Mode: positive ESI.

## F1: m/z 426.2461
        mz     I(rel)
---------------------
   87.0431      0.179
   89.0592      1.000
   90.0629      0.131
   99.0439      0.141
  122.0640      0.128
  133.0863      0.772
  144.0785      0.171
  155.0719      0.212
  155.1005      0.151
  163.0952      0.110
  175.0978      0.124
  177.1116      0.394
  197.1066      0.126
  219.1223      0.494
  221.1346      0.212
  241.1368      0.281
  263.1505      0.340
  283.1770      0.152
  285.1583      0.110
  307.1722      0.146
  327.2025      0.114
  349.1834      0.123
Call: Fragments with one fitting formula: 89.0592 C4H9O2+, 87.0431 C4H7O2+. No formula scored well. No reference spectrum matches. It comes off at 3.3 min.

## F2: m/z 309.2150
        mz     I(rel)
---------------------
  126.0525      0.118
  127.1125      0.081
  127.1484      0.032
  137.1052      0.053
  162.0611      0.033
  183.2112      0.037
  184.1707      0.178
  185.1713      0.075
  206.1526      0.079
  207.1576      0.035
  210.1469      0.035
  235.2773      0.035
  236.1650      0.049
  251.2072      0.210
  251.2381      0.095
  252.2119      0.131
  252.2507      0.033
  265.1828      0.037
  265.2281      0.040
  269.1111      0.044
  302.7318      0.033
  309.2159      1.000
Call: Likely carboxymethyl-dimethyl-[3-(octanoylamino)propyl]azanium, CCCCCCCC(=O)NCCC[N+](C)(C)CC(=O)[O-] (C15H30N2O3, [M+Na]+). It comes off at 3.3 min.
Assigned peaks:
- 309.2159 = precursor
- 251.2072 = C13H28N2NaO+
- 236.1650 = C14H22NO2+
- 184.1707 = C11H22NO+
- 183.2112 = C13H27+
- 137.1052 = C6H14N2Na+
- 127.1484 = C9H19+
- 127.1125 = C8H15O+
- 126.0525 = C4H9NNaO2+
Possible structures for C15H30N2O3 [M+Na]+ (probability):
- carboxymethyl-dimethyl-[3-(octanoylamino)propyl]azanium, CCCCCCCC(=O)NCCC[N+](C)(C)CC(=O)[O-], p=72%
- not listed, p=28%

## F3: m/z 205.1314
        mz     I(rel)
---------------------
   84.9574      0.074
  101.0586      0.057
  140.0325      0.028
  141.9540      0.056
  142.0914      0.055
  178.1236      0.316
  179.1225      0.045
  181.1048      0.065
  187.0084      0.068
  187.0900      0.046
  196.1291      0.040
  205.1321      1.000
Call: Tentative composition C10H18N2NaO+. This scan alone may not settle the call. It comes off at 3.4 min.

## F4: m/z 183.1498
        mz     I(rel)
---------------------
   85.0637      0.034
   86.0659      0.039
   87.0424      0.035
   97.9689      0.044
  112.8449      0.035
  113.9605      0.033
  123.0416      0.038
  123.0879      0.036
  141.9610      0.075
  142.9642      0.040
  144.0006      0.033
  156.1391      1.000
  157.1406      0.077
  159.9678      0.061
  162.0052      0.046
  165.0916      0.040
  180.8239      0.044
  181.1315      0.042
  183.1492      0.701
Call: C10H19N2O+; most likely C10H18N2O as [M+H]+. No structure assigned. It comes off at 3.4 min.
Assigned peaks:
- 183.1492 = precursor
- 156.1391 = C9H18NO+

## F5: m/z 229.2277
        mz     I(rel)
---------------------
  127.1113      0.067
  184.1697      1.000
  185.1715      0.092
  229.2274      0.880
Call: Tentative composition C13H29N2O+. This spectrum alone may not be enough to confirm it. It comes off at 3.4 min.
Assigned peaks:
- 229.2274 = precursor
- 184.1697 = C11H22NO+
- 127.1113 = C8H15O+
Possible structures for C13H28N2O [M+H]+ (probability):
- N-[3-(dimethylamino)propyl]octanamide, CCCCCCCC(=O)NCCCN(C)C, p=48%
- not listed, p=52%

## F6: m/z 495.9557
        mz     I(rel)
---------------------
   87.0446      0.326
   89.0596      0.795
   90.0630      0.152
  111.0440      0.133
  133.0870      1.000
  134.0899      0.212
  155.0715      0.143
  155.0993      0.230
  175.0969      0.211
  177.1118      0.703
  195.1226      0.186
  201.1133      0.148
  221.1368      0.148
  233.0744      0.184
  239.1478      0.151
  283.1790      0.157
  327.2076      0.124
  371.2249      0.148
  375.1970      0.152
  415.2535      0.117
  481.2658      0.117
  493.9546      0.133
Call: Fragments with one fitting formula: 89.0596 C4H9O2+, 87.0446 C4H7O2+. No formula scored well. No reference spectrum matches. It comes off at 3.6 min.

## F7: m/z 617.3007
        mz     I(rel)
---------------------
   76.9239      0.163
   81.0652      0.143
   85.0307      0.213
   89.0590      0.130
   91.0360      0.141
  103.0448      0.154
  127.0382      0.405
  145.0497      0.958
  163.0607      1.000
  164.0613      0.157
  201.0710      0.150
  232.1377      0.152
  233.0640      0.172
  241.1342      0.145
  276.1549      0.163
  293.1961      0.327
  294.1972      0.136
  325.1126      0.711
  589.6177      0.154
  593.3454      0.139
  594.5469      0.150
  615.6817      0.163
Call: Tentative composition C26H49O16+. It comes off at 3.7 min.
Assigned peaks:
- 325.1126 = C12H21O10+
- 293.1961 = C14H29O6+
- 233.0640 = C9H13O7+
- 201.0710 = C16H9+
- 163.0607 = C6H11O5+
- 145.0497 = C6H9O4+
- 127.0382 = C6H7O3+
- 89.0590 = C4H9O2+
Possible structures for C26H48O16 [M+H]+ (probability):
- CCCCCCCCOC1OC(COC2OC(CO)C(O)C(O)C2O)C(O)C(OC2OC(CO)C(O)C(O)C2O)C1O, p=14%
- CCCCCCCCOC1OC(C(O)CO)C(O)C1OC1OC(C(O)CO)C(O)C1OC1OC(C(O)CO)C(O)C1O, p=4%
- CCCCCCCCOC1OC(COC2OC(COC3OC(CO)C(O)C(O)C3O)C(O)C(O)C2O)C(O)C(O)C1O, p=4%
- not listed, p=78%

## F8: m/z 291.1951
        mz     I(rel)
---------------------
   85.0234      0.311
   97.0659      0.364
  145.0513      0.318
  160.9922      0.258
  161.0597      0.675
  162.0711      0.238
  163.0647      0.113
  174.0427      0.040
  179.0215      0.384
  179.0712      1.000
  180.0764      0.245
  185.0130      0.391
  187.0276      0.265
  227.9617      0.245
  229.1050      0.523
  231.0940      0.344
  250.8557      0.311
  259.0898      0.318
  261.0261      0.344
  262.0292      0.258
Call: Tentatively Octinoxate, CCCCC(CC)COC(=O)C=Cc1ccc(OC)cc1 or a related isomer (C18H26O3, [M+H]+). Much of the strong signal is not assigned to this ion. It comes off at 3.8 min.

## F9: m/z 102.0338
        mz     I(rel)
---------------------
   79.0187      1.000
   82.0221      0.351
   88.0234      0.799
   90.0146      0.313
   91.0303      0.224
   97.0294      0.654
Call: Tentative composition C7H4N+. Another ion of the same compound would help confirm this. Much of the strong signal is not assigned to this ion. It comes off at 3.8 min.

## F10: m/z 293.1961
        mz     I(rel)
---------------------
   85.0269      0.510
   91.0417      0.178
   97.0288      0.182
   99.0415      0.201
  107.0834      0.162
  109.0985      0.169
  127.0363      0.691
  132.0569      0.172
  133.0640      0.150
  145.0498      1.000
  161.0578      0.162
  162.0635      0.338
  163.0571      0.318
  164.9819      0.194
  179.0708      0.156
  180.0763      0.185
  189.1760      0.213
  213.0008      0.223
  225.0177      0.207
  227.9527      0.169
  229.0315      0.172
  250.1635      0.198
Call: C14H29O6+; most likely C14H28O6 as [M+H]+. No structure assigned. Much of the strong signal is not assigned to this ion. It comes off at 3.8 min.

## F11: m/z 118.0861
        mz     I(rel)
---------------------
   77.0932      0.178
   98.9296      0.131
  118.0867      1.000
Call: Tentative composition C5H12NO2+. This scan alone may not settle the call. It comes off at 3.9 min.

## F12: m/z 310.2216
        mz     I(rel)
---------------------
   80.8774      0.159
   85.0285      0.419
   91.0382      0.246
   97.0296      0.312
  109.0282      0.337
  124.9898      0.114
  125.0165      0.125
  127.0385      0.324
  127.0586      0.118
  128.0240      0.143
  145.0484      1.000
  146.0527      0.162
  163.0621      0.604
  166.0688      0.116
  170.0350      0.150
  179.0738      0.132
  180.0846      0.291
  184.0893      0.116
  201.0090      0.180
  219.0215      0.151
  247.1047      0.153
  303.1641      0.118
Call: Tentative composition C14H32NO6+. Another ion of the same compound would help confirm this. It comes off at 4.0 min.

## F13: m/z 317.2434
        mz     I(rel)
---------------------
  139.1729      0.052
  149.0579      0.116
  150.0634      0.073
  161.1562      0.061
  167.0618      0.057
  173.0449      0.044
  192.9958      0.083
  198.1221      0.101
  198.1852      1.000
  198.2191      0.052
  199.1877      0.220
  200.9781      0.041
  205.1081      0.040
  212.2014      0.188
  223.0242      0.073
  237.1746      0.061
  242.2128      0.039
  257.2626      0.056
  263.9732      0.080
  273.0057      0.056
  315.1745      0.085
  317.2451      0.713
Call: Likely 2-[2-(decanoylamino)ethyl-(2-hydroxyethyl)amino]acetic acid, CCCCCCCCCC(=O)NCCN(CCO)CC(=O)O (C16H32N2O4, [M+H]+). Class: Carboxylic acids and derivatives. This scan alone may not settle the call. It comes off at 4.1 min.
Assigned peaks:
- 317.2451 = precursor
- 212.2014 = C13H26NO+
- 198.1852 = C12H24NO+
Possible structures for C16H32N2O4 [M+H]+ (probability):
- 2-[2-(decanoylamino)ethyl-(2-hydroxyethyl)amino]acetic acid, CCCCCCCCCC(=O)NCCN(CCO)CC(=O)O, p=72%
- not listed, p=28%

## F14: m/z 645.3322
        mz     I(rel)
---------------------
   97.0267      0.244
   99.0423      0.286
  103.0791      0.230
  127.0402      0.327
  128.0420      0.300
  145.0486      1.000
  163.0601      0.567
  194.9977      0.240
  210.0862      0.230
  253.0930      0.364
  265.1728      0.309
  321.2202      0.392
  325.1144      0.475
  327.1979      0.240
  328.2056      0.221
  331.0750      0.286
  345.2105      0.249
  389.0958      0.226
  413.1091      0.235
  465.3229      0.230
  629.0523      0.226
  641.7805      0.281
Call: Tentative composition C28H53O16+. It comes off at 4.1 min.

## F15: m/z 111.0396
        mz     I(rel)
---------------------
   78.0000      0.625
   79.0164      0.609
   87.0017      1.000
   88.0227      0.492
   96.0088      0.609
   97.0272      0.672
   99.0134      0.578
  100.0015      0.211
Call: No formula scored well. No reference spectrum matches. It comes off at 4.1 min.

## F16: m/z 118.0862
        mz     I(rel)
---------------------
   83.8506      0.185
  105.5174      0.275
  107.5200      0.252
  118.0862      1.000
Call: Tentative composition C5H12NO2+. This scan alone may not settle the call. It comes off at 4.1 min.

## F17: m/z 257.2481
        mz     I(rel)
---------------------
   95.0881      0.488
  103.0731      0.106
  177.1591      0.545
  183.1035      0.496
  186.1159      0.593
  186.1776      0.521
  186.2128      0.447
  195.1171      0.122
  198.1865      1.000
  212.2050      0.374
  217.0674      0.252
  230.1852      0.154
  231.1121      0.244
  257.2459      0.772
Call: Tentative composition C16H33O2+. This scan alone may not settle the call. Much of the strong signal is not assigned to this ion. It comes off at 4.1 min.

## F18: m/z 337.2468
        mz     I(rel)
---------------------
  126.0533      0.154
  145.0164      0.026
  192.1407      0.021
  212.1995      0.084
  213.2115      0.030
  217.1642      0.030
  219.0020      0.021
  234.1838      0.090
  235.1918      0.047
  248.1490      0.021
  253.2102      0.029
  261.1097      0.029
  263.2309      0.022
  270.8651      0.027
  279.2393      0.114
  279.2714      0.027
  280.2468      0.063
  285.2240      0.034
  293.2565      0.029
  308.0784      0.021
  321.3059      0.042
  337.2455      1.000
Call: [M+Na]+ of C17H34N2O3; best candidate, uncertain: 2-[3-(decanoylamino)propyl-dimethylazaniumyl]acetate, CCCCCCCCCC(=O)NCCC[N+](C)(C)CC(=O)[O-]. This scan alone may not settle the call. It comes off at 4.2 min.
Assigned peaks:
- 337.2455 = precursor
- 293.2565 = C16H34N2NaO+
- 279.2393 = C15H32N2NaO+
- 263.2309 = C13H31N2O3+
- 212.1995 = C13H26NO+
- 126.0533 = C4H9NNaO2+
Possible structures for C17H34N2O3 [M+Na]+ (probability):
- 2-[3-(decanoylamino)propyl-dimethylazaniumyl]acetate, CCCCCCCCCC(=O)NCCC[N+](C)(C)CC(=O)[O-], p=67%
- not listed, p=33%

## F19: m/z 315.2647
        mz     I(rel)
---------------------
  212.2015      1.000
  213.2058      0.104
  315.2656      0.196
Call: [M+H]+ of C17H34N2O3; best candidate, uncertain: 2-[3-(decanoylamino)propyl-dimethylazaniumyl]acetate, CCCCCCCCCC(=O)NCCC[N+](C)(C)CC(=O)[O-]. It comes off at 4.2 min.
Assigned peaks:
- 315.2656 = precursor
- 212.2015 = C13H26NO+
Possible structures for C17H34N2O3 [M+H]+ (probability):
- 2-[3-(decanoylamino)propyl-dimethylazaniumyl]acetate, CCCCCCCCCC(=O)NCCC[N+](C)(C)CC(=O)[O-], p=54%
- not listed, p=46%

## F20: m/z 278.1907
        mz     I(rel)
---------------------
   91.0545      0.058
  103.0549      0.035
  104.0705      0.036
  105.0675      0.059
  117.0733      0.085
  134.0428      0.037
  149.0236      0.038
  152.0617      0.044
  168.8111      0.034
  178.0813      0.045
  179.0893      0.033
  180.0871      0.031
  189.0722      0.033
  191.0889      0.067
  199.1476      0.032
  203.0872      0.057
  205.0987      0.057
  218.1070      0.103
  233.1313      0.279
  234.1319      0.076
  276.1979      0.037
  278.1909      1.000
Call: Composition C20H24N+; not identified further. It comes off at 4.2 min.

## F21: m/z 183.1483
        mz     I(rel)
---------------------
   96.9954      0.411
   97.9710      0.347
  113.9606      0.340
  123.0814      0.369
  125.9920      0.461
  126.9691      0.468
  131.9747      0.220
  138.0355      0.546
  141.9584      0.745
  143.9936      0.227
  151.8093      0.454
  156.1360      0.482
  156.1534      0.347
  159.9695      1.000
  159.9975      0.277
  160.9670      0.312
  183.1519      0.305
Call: Tentative composition C10H19N2O+. This spectrum alone may not be enough to confirm it. Much of the strong signal is not assigned to this ion. It comes off at 4.3 min.

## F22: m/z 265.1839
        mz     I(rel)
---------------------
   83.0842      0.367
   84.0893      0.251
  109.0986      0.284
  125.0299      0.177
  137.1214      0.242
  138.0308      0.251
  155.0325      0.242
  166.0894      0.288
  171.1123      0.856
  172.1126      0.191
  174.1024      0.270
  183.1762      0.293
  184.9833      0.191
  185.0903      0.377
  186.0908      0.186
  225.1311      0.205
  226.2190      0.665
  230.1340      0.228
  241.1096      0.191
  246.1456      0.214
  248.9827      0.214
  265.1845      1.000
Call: No formula scored well. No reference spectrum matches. It comes off at 4.3 min.

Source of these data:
Species named by the depositors: Homo sapiens
Acquired on: maXis
Sample metadata: method: UPLC-Q-TOF maXis positive mode; material: personal beauty product
Title: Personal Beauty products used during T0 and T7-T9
